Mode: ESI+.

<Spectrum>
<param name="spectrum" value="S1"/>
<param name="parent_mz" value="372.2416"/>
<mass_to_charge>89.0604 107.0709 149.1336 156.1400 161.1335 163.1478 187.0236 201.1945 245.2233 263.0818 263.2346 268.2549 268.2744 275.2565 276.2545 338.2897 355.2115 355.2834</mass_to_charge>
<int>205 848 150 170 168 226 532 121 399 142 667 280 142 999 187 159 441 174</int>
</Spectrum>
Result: Small ions: 163.1478 C12H19+, 89.0604 C4H9O2+. Commonly read as 89.0604 (polyethylene glycol unit), though other structures fit. tR 5.9 min.

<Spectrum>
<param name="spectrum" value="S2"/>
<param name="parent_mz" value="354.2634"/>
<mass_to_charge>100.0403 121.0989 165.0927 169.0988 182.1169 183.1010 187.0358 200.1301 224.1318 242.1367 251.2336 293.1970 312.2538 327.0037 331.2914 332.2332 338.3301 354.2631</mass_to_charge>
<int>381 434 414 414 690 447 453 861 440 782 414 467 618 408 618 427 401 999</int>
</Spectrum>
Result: Tentative composition C20H36NO4+. Much of the strong signal is not assigned to this ion. tR 6.1 min.

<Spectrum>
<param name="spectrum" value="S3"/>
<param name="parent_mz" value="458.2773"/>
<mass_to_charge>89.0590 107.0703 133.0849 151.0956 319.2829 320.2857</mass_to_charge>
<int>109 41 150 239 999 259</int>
<annotation>"C4H9O2+" "C4H11O3+" "C6H13O3+" "C6H15O4+" "C18H39O4+" ""</annotation>
</Spectrum>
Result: Likely formula C20H40O8S ([M+NH4]+, ion C20H44NO8S+). tR 6.0 min.
Ranked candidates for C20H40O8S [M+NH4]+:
  CCCCCCCCCCCCOCCOCCOCCOS(=O)(=O)OC(C)=O (in silico), p=0.19
  not listed, p=0.81

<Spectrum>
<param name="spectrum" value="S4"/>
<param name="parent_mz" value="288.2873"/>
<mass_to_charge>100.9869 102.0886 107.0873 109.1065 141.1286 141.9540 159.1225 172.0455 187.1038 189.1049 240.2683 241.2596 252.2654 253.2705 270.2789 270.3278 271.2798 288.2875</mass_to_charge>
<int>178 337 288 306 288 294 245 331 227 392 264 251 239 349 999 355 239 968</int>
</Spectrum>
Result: Tentative composition C17H38NO2+. A better scan would help confirm this. Much of the strong signal is not assigned to this ion. tR 5.6 min.

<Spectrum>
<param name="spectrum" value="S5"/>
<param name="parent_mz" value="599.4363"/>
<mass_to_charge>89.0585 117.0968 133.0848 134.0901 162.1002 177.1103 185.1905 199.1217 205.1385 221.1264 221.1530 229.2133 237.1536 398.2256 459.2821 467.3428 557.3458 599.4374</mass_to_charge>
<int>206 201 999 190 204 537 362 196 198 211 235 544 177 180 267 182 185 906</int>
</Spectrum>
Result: The ion is C30H63O11+. A better scan would help confirm this. Much of the strong signal is not assigned to this ion. tR 6.1 min.

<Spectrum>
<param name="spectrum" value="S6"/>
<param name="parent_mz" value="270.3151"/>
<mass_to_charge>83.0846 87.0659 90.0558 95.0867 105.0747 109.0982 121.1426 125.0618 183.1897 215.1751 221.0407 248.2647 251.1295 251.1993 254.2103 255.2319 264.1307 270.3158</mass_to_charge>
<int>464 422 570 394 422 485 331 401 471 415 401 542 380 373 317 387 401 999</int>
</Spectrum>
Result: Tentative composition C18H40N+. A better scan would help confirm this. Much of the strong signal is not assigned to this ion. tR 5.8 min.

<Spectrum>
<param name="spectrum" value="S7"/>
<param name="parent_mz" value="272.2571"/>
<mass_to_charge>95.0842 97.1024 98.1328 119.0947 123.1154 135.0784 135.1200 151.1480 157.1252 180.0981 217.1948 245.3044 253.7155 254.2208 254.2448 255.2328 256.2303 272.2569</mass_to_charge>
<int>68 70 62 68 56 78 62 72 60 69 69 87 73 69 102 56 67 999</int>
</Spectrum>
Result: The ion is C16H34NO2+. tR 6.3 min.

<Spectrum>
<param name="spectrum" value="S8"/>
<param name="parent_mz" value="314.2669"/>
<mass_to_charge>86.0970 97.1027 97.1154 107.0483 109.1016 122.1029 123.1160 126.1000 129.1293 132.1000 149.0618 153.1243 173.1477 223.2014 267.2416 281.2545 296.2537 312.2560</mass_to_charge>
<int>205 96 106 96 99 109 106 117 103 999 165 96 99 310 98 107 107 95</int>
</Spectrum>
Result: Likely formula C18H35NO3 ([M+H]+, ion C18H36NO3+). Much of the strong signal is not assigned to this ion. tR 6.5 min.

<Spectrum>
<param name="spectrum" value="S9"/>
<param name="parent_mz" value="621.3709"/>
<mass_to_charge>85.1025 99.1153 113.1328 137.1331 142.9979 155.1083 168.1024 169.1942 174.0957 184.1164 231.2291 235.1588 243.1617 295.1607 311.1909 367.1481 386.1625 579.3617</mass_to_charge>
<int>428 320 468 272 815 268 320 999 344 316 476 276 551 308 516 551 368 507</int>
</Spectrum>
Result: Tentative composition C28H61O10S2+. This ion alone may not settle the call. tR 5.8 min.

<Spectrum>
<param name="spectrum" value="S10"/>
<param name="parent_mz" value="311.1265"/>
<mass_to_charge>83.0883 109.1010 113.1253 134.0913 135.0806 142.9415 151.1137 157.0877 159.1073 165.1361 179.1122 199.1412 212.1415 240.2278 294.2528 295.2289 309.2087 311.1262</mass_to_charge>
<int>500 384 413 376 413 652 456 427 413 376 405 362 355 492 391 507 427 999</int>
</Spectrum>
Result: Small ions: 135.0806 C9H11O+, 109.1010 C8H13+. tR 5.5 min.

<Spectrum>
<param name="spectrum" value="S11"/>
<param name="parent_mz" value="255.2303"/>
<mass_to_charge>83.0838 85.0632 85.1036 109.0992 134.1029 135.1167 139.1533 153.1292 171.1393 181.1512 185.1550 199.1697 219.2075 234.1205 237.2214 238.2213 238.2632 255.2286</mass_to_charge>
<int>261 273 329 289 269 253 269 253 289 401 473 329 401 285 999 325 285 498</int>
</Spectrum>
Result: The ion is C16H31O2+. Much of the strong signal is not assigned to this ion. tR 6.1 min.

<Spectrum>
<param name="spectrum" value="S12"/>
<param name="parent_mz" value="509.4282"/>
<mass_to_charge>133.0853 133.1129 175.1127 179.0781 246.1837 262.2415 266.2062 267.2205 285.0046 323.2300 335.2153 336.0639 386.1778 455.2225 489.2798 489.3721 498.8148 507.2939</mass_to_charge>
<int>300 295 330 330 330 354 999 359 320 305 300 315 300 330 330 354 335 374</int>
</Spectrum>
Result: Tentative composition C28H58N2NaO4+. This ion alone may not settle the call. Much of the strong signal is not assigned to this ion. tR 5.5 min.

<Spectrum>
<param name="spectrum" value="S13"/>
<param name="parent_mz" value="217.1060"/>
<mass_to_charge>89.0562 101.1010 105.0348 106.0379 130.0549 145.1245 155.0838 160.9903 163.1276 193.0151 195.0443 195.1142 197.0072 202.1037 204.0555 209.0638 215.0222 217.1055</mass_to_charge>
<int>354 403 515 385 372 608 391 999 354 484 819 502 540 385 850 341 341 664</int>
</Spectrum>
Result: Tentative composition C10H17O5+. The call may need more than this one scan. Much of the strong signal is not assigned to this ion. tR 5.5 min.

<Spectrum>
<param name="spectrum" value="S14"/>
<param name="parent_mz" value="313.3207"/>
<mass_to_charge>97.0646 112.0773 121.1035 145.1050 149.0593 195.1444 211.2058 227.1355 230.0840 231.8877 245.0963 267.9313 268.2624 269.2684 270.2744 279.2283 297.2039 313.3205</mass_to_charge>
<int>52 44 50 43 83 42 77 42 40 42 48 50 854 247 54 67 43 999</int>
<annotation>"C6H9O+" "" "" "" "" "" "C14H27O+" "" "" "" "" "" "C17H34NO+ loss of C2H7N" "" "" "" "" "C19H41N2O+ (precursor)"</annotation>
</Spectrum>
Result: Likely formula C19H40N2O ([M+H]+, ion C19H41N2O+). tR 5.5 min.

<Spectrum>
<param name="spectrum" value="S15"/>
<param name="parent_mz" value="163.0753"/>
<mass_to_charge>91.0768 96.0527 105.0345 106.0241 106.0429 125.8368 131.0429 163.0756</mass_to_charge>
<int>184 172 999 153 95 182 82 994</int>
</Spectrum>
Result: The ion is C10H11O2+. A better scan would help confirm this. tR 6.2 min.

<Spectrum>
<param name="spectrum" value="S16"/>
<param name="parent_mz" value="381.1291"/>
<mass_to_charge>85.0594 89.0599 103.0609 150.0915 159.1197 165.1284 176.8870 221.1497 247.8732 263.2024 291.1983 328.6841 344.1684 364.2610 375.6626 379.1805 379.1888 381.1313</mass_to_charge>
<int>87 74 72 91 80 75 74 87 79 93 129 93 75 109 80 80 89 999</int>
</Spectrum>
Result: Tentative composition C20H22NaO6+. tR 5.6 min.

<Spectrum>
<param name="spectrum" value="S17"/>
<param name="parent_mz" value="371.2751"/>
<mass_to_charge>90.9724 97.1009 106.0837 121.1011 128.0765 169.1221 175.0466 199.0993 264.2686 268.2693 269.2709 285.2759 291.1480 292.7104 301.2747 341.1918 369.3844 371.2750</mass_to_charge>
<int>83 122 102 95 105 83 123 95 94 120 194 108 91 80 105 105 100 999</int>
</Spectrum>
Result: Tentative composition C19H40NaO5+. This ion alone may not settle the call. tR 6.5 min.

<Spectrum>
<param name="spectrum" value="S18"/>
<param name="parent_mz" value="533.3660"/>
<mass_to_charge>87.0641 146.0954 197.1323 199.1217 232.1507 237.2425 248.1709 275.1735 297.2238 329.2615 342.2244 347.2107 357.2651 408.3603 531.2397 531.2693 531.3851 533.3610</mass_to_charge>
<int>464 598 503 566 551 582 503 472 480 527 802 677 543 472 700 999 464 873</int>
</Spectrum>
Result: Tentative composition C26H54NaO9+. This ion alone may not settle the call. Much of the strong signal is not assigned to this ion. tR 6.1 min.

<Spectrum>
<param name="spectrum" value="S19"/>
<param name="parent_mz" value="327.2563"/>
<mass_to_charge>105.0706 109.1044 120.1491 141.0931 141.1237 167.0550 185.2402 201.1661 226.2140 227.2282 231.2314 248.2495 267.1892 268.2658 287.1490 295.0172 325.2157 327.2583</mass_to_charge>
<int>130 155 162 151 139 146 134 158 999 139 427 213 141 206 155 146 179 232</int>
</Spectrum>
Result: Small ions: 105.0706 C8H9+. tR 5.6 min.

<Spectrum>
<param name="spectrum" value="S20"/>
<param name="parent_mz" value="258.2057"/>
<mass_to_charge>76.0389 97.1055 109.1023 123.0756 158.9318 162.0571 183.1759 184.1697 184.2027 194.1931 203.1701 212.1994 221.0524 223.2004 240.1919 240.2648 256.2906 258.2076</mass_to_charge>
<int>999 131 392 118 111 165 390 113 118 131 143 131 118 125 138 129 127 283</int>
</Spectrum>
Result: Likely formula C14H27NO3 ([M+H]+, ion C14H28NO3+). tR 5.6 min.

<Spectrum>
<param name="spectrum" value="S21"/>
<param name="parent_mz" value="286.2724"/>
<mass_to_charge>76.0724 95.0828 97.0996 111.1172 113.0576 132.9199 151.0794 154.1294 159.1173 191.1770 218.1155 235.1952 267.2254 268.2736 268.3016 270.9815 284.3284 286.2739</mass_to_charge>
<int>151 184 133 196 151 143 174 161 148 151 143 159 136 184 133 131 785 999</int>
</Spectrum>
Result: Tentative composition C17H36NO2+. Much of the strong signal is not assigned to this ion. tR 6.4 min.

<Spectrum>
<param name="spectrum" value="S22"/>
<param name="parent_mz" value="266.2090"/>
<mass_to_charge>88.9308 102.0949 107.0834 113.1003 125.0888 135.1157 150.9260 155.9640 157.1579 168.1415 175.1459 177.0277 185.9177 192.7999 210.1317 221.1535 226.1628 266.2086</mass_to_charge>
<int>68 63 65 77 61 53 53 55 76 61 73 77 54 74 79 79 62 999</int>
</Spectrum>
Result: The ion is C14H29NNaO2+. This ion alone may not settle the call. tR 5.5 min.

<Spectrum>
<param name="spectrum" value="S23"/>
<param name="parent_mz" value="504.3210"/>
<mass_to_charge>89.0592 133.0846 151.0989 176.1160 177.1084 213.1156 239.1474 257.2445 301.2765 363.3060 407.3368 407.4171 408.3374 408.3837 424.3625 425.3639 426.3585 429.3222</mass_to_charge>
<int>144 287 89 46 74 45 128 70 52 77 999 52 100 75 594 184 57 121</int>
<annotation>"C4H9O2+" "C6H13O3+" "" "" "" "" "" "" "" "" "C22H47O6+ loss of H3NO3S" "" "" "" "" "" "" ""</annotation>
</Spectrum>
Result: [M+NH4]+ of C22H46O9S; a weak lead is C12-alkyl-5-ethoxy-sulfate, CCCCCCCCCCCCOCCOCCOCCOCCOCCOS(=O)(=O)O or something close to it. tR 6.2 min.
Ranked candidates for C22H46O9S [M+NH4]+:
  C12-alkyl-5-ethoxy-sulfate, CCCCCCCCCCCCOCCOCCOCCOCCOCCOS(=O)(=O)O, p=0.58
  not listed, p=0.42

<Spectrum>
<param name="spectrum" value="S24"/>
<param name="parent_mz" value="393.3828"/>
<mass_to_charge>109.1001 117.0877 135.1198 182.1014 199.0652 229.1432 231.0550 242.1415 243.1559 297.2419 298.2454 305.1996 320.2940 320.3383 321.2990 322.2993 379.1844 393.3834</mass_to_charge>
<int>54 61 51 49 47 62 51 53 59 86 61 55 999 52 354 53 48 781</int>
<annotation>"C8H13+" "" "" "" "" "" "" "" "" "" "" "" "C21H38NO+ loss of C4H11N" "" "" "" "" "C25H49N2O+ (precursor)"</annotation>
</Spectrum>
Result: Tentative composition C25H49N2O+. tR 5.9 min.

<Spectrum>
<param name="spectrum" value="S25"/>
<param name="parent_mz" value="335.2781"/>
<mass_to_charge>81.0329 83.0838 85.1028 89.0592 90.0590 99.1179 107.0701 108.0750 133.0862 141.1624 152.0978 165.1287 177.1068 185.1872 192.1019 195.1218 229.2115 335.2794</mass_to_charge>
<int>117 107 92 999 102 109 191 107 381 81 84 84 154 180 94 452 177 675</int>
<annotation>"C5H5O+" "" "" "" "" "" "C4H11O3+" "" "" "C10H21+" "" "" "" "" "" "C8H19O5+" "" "C18H39O5+ (precursor)"</annotation>
</Spectrum>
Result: Tentative composition C18H39O5+. The call may need more than this one scan. tR 6.1 min.
Ranked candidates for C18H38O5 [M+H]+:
  2-[2-[2-(2-decan-2-yloxyethoxy)ethoxy]ethoxy]ethanol, CCCCCCCCC(C)OCCOCCOCCOCCO, p=0.12
  2-[2-[2-(2-decoxyethoxy)ethoxy]ethoxy]ethanol, CCCCCCCCCCOCCOCCOCCOCCO, p=0.10
  not listed, p=0.78

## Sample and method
Source: Homo sapiens
Instrument: maXis
Run details: method: C18 reverse phase, ESI positive, maXis Impact HD; extract: ethanol-water (1:1); material: skin swab, pinky finger; clinical group: healthy
Title: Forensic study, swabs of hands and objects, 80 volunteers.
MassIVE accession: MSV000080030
